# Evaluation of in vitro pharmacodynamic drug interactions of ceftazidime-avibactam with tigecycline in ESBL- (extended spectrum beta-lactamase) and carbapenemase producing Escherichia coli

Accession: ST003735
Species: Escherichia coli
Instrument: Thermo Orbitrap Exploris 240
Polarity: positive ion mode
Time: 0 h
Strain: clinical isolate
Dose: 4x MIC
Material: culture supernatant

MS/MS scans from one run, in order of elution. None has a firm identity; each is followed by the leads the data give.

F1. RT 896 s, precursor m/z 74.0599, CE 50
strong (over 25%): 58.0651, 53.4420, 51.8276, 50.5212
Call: The ion is C3H8NO+. This scan alone may not settle the call. Much of the strong signal is not assigned to this ion.

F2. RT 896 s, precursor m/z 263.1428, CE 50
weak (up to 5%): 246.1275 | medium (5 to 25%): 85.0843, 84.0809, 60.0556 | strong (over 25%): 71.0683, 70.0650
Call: Tentatively Alpha-Aspartyl-lysine, NCCCCC(NC(=O)C(N)CC(=O)O)C(=O)O or a related isomer (C10H19N3O5, [M+H]+). Likely class: Carboxylic acids and derivatives. What was isolated is the M+1 isotope of that ion. (p = 0.64) The spectrum may be mixed.

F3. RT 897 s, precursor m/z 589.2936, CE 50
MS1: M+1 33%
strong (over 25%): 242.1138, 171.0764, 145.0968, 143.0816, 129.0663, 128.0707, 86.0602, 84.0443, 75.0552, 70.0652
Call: Tentative composition C23H41N8O10+. (p = 0.69).
Assigned peaks: 70.0652 = C4H8N+; 75.0552 = C2H7N2O+; 84.0443 = C4H6NO+; 86.0602 = C4H8NO+; 128.0707 = C6H10NO2+; 129.0663 = C5H9N2O2+; 143.0816 = C6H11N2O2+; 145.0968 = C6H13N2O2+; 171.0764 = C7H11N2O3+

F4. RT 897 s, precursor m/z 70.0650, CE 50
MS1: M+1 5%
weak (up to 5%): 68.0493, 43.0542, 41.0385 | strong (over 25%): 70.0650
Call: The ion is C4H8N+. (p = 0.99).
Assigned peaks: 41.0385 = C3H5+ (loss of CH3N); 43.0542 = C3H7+ (loss of HCN); 70.0650 = C4H8N+ (precursor)

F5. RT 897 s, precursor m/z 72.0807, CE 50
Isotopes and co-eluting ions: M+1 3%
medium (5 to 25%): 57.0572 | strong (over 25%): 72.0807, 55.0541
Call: The ion is C4H10N+. Possibly formed in the source. (p = 1.00).
Assigned peaks: 55.0541 = C4H7+ (loss of NH3); 72.0807 = C4H10N+ (precursor)

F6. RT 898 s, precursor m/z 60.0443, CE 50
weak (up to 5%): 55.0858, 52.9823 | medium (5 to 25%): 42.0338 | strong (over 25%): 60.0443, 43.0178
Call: The ion is C2H6NO+. Possibly formed in the source. (p = 1.00).
Assigned peaks: 42.0338 = C2H4N+ (loss of H2O); 43.0178 = C2H3O+ (loss of NH3); 60.0443 = C2H6NO+ (precursor)

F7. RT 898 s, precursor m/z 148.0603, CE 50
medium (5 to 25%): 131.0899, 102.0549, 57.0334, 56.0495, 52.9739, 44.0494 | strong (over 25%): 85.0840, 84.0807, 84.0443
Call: The ion is C5H10NO4+. Possibly formed in the source. The spectrum may be mixed.

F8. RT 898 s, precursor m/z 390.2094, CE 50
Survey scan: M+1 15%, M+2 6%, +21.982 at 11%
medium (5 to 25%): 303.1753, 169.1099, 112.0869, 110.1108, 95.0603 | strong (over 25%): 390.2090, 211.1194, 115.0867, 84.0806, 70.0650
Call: Ion C14H28N7O6+, likely [M+H]+ of C14H27N7O6; structure open. (p = 0.77).
Assigned peaks: 70.0650 = C4H8N+; 84.0806 = C5H10N+; 95.0603 = C5H7N2+; 112.0869 = C5H10N3+; 115.0867 = C5H11N2O+; 211.1194 = C9H15N4O2+ (loss of C5H13N3O4); 390.2090 = C14H28N7O6+ (precursor)
